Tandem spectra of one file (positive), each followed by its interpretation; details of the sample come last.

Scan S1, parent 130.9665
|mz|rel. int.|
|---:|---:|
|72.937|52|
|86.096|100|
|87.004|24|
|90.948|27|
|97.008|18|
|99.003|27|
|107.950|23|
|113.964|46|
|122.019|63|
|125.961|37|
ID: Reads as iron adduct ion (FeC2H5NO2+). RT = 0.2 min

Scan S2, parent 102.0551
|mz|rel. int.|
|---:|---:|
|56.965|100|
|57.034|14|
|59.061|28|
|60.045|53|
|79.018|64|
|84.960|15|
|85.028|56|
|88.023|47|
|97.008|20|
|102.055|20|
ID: The ion is C4H8NO2+. Much of the strong signal is not assigned to this ion. RT = 0.2 min

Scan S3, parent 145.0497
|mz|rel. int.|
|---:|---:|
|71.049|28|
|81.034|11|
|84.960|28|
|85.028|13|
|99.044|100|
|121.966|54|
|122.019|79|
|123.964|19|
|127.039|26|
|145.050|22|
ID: The ion is C6H9O4+. RT = 0.2 min

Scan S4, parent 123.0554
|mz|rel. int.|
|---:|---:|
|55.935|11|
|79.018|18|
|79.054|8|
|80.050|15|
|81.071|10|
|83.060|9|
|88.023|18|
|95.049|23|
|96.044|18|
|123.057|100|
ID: C6H7N2O+; most likely C6H6N2O as [M+H]+. No structure assigned. RT = 0.2 min

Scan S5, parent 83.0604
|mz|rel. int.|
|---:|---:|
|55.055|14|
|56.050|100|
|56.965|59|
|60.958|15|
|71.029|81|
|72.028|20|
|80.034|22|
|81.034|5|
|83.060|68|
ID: The ion is C4H7N2+. This scan alone may not settle the call. Much of the strong signal is not assigned to this ion. RT = 0.2 min

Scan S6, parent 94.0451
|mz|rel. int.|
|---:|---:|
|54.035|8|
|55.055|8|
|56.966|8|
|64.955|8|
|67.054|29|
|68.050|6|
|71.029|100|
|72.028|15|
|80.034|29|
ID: No confident formula. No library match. RT = 0.2 min

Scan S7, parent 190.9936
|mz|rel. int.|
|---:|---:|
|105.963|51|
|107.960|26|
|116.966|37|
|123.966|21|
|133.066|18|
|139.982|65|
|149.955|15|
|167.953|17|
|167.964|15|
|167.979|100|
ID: Likely inorganic or metal-containing ion. RT = 0.2 min

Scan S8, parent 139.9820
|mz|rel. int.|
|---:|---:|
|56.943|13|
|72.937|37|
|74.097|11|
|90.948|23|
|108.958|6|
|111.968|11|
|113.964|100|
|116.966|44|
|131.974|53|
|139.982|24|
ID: Likely inorganic or metal-containing ion. RT = 0.2 min

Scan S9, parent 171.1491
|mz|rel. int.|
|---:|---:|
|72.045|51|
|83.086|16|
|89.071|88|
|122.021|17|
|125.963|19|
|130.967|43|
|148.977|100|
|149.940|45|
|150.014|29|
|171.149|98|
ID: Best ion formula, uncertain: C9H19N2O+. This scan alone may not settle the call. Much of the strong signal is not assigned to this ion. RT = 0.2 min

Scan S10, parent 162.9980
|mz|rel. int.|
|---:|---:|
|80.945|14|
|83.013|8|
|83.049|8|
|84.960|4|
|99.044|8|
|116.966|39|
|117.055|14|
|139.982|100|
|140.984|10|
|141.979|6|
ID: Likely inorganic or metal-containing ion. RT = 0.2 min

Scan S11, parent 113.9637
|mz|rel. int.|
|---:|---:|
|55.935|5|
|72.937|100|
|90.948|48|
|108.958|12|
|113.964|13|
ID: Reads as iron adduct ion (FeC2H4NO+). RT = 0.3 min

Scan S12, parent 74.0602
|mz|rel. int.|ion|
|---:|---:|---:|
|51.058|26||
|56.050|66|C3H6N+ (loss of H2O)|
|56.965|7||
|57.034|30|C3H5O+ (loss of NH3)|
|57.045|5||
|58.029|8|C2H4NO+ (loss of CH4)|
|59.521|5||
|67.055|18||
|71.029|6||
|74.060|100|C3H8NO+ precursor|
ID: C3H8NO+; most likely C3H7NO as [M+H]+. No structure assigned. RT = 0.3 min.
Possible structures for C3H7NO [M+H]+ (probability): Aminoacetone, CC(=O)CN: 35%; 2-aminoprop-2-en-1-ol, C=C(N)CO: 5%; Propanamide, CCC(N)=O: 4%; none of these: 56%

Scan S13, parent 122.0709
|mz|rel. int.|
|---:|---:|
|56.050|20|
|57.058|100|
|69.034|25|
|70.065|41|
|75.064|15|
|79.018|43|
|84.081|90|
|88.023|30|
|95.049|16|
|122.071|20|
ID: Best ion formula, uncertain: C6H8N3+. This spectrum alone may not be enough to confirm it. RT = 0.3 min

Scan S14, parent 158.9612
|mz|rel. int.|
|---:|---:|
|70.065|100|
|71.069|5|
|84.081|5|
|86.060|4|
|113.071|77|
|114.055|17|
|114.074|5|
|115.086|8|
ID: Reads as iron adduct ion (FeC3H5NO3+). This scan alone may not settle the call. RT = 0.3 min

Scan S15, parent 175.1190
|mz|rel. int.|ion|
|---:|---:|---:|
|60.056|40||
|70.065|100|C4H8N+|
|113.071|59|C5H9N2O+ (loss of CH6N2O)|
|114.055|10|C5H8NO2+ (loss of CH7N3)|
|115.087|21|C5H11N2O+ (loss of CH4N2O)|
|116.071|47|C5H10NO2+ from *CCCC(N)C(=O)O|
|130.098|15|C5H12N3O+ (loss of CH3NO)|
|158.092|13|C6H12N3O2+ (loss of NH3)|
|159.076|98||
|175.119|50|C6H15N4O2+ precursor|
ID: [M+H]+ of C6H14N4O2, probably Arginine, NC(N)=NCCCC(N)C(=O)O. Class: Carboxylic acids and derivatives. RT = 0.3 min.
Possible structures for C6H14N4O2 [M+H]+ (probability): Arginine, NC(N)=NCCCC(N)C(=O)O: 88%; none of these: 12%

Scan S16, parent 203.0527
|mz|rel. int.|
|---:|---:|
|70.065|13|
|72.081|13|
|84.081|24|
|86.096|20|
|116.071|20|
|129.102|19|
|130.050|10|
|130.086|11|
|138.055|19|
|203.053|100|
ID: By mass alone: 130.050 C5H8NO3+. No confident formula. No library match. RT = 0.3 min

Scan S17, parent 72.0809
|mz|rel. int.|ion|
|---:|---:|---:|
|55.055|100|C4H7+ (loss of NH3)|
|56.050|4|C3H6N+ (loss of CH4)|
|56.058|5||
|57.058|25||
|72.081|62|C4H10N+ precursor|
ID: The ion is C4H10N+. May be an in-source fragment. RT = 0.3 min

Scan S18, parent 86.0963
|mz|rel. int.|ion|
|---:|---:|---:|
|56.050|6|C3H6N+ (loss of C2H6)|
|57.058|22||
|58.066|8|C3H8N+ (loss of C2H4)|
|69.070|100|C5H9+ (loss of NH3)|
|70.073|6||
|86.096|99|C5H12N+ precursor|
ID: C5H12N+; most likely C5H11N as [M+H]+. No structure assigned. RT = 0.3 min

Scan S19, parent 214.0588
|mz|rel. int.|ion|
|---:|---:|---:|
|70.065|45|C4H8N+|
|72.081|53|C4H10N+|
|90.055|12|C3H8NO2+|
|110.071|4|C5H8N3+|
|116.071|100|C5H10NO2+ from *CCCC(N)C(=O)O|
|214.058|20|C6H13KN3O3+ precursor|
ID: [M+K]+ of C6H13N3O3, probably Citrulline, NC(=O)NCCCC(N)C(=O)O. Class: Carboxylic acids and derivatives. RT = 0.3 min.
Possible structures for C6H13N3O3 [M+K]+ (probability): Citrulline, NC(=O)NCCCC(N)C(=O)O: 85%; none of these: 15%

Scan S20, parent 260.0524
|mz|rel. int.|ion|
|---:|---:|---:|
|72.081|7|C4H10N+|
|84.044|4|C4H6NO+|
|84.081|8|C5H10N+|
|86.096|100|C5H12N+|
|129.102|6||
|130.050|9|C5H8NO3+|
|147.076|9||
|148.060|17|C5H10NO4+|
|150.014|5||
|260.052|57|C8H15KNO6+ precursor|
ID: C8H15KNO6+; most likely C8H15NO6 as [M+K]+. No structure assigned. Another ion of the same compound would help confirm this. RT = 0.3 min

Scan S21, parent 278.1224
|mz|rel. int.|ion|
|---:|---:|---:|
|60.081|15|C3H10N+|
|73.029|23|C3H5O2+|
|104.107|23|C5H14NO+|
|113.023|10|C5H5O3+|
|155.034|21||
|173.044|34|C7H9O5+|
|201.039|17|C8H9O6+ (loss of C3H11NO)|
|219.050|20|C8H11O7+ (loss of C3H9N)|
|221.018|29||
|278.123|100|C11H20NO7+ precursor|
ID: Best ion formula, uncertain: C11H20NO7+. RT = 0.3 min.
Possible structures for C11H20NO7 [M]+ (probability): C[N+](C)(C)CCOC(=O)CC(O)(CC(=O)O)C(=O)O: 30%; C[N+](C)(C)CCOC(=O)C(O)(CC(=O)O)CC(=O)O: 11%; C[N+](C)(C)CCOC(=O)CC(C(=O)O)C(O)C(=O)O: 11%; C[N+](C)(C)CCOC(=O)C(O)C(CC(=O)O)C(=O)O: 7%; none of these: 41%

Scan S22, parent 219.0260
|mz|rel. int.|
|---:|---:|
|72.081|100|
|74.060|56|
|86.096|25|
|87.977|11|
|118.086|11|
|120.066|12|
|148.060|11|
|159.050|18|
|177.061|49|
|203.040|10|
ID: By mass alone: 74.060 C3H8NO+. No confident formula. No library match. RT = 0.3 min

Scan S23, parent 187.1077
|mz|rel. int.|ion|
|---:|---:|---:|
|70.065|67|C4H8N+|
|72.081|37|C4H10N+|
|84.081|24|C5H10N+|
|86.096|12|C5H12N+|
|116.071|100|C5H10NO2+ (loss of C3H5NO)|
|118.086|11|C5H12NO2+ (loss of C3H3NO)|
|124.037|17||
|129.102|23|C6H13N2O+ (loss of C2H2O2)|
|130.086|12|C6H12NO2+ (loss of C2H3NO)|
|187.108|20|C8H15N2O3+ precursor|
ID: Likely Alanyl-proline, CC(N)C(=O)N1CCCC1C(=O)O or a close isomer (C8H14N2O3, [M+H]+). Class: Carboxylic acids and derivatives. RT = 0.3 min.
Possible structures for C8H14N2O3 [M+H]+ (probability): Alanyl-proline, CC(N)C(=O)N1CCCC1C(=O)O: 73%; none of these: 27%

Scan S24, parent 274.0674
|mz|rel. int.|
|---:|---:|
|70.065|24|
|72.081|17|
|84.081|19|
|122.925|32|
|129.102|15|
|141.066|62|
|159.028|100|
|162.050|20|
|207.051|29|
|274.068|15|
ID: By mass alone: 84.081 C5H10N+, 72.081 C4H10N+, 70.065 C4H8N+. Possible markers: 84.081 (lysine or pipecolate immonium), 70.065 (proline immonium). No confident formula. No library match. RT = 0.3 min

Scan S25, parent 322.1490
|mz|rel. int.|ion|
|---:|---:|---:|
|73.029|3|C3H5O2+|
|148.133|10|C7H18NO2+|
|162.050|5||
|178.009|3||
|185.960|5||
|191.077|4||
|218.139|16|C10H20NO4+|
|232.154|4|C11H22NO4+ (loss of C2H2O4)|
|262.128|6|C11H20NO6+ (loss of C2H4O2)|
|322.149|100|C13H24NO8+ precursor|
ID: Best ion formula, uncertain: C13H24NO8+. RT = 0.3 min

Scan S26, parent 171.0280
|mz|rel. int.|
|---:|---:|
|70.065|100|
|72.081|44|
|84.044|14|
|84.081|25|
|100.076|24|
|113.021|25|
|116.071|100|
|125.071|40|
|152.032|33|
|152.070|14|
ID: Best ion formula, uncertain: C6H4N4NaO+. Another ion of the same compound would help confirm this. Much of the strong signal is not assigned to this ion. RT = 0.4 min

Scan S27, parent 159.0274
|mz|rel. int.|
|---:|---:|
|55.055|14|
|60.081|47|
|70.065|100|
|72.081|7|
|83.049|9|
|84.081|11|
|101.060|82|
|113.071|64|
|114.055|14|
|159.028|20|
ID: By mass alone: 55.055 C4H7+. No confident formula. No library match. RT = 0.4 min

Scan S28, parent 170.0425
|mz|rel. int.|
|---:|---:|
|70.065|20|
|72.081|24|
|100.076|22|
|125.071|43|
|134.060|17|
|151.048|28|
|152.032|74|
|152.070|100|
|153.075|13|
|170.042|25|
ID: The ion is C5H9NNaO4+. RT = 0.4 min

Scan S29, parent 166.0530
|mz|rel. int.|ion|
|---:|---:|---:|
|56.050|21|C3H6N+|
|74.024|100|C2H4NO2+ (loss of C3H8OS)|
|75.026|23||
|84.081|7|C5H10N+ (loss of H2O3S)|
|84.960|32||
|102.055|18|C4H8NO2+ from *CCC(N)C(=O)O|
|102.970|5||
|123.044|13||
|149.027|14|C5H9O3S+ (loss of NH3)|
|166.053|10|C5H12NO3S+ precursor|
ID: [M+H]+ of C5H11NO3S, probably Methionine sulfoxide, C[S+]([O-])CCC(N)C(=O)O. Class: Carboxylic acids and derivatives. RT = 0.4 min.
Possible structures for C5H11NO3S [M+H]+ (probability): Methionine sulfoxide, C[S+]([O-])CCC(N)C(=O)O: 81%; none of these: 19%

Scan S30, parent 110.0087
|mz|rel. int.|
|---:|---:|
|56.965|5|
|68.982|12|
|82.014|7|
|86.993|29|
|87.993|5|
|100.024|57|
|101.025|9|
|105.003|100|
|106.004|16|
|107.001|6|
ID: Reads as magnesium adduct ion (MgC3H4NO2+). RT = 0.4 min

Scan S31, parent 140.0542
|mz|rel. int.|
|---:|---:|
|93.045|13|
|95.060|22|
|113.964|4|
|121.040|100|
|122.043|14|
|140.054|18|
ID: [M+H]+ of C6H6N2O2; best candidate, uncertain: Urocanic acid, O=C(O)C=Cc1cnc[nH]1. What was isolated is the M+1 isotope of that ion. RT = 0.4 min

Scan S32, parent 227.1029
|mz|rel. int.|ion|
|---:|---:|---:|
|70.065|30|C4H8N+|
|72.081|12|C4H10N+|
|84.044|42|C4H6NO+|
|86.096|13|C5H12N+|
|110.071|15||
|112.051|100||
|116.071|73|C5H10NO2+|
|156.077|8||
|181.097|9|C9H13N2O2+ (loss of CH2O2)|
|227.102|24|C10H15N2O4+ precursor|
ID: C10H15N2O4+; most likely C10H14N2O4 as [M+H]+. No structure assigned. Class: Carboxylic acids and derivatives. RT = 0.4 min.
Possible structures for C10H14N2O4 [M+H]+ (probability): PyroGlu-Pro, O=C1CCC(C(=O)N2CCCC2C(=O)O)N1: 29%; none of these: 71%

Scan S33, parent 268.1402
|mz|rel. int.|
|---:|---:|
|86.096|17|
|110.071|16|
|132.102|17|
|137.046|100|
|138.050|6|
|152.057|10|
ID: By mass alone: 86.096 C5H12N+. Possible markers: 86.096 (leucine or isoleucine immonium). No confident formula. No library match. RT = 0.4 min

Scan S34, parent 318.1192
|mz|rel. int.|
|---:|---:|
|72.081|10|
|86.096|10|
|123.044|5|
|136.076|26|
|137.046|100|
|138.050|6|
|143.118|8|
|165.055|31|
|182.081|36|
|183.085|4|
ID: By mass alone: 86.096 C5H12N+, 72.081 C4H10N+. No confident formula. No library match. RT = 0.4 min

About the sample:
Sample origin: Mus musculus
Mass spectrometer: Q-Exactive
Preparation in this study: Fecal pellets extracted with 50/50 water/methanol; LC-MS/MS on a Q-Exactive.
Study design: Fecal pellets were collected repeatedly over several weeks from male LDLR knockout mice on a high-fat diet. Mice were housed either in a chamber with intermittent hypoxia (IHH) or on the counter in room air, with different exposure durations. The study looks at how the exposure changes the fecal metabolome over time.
Extract: 50/50 water/methanol
Setting: On counter
Time: collection 9
Latitude and longitude as deposited: 32.84 N, 117.26 W
Cage: 3
Dose: 8 weeks
Medium: high-fat diet
Genotype: LDLR knockout
Material: feces
Treatment: room air control
Title: Mouse Fecal Metabolites
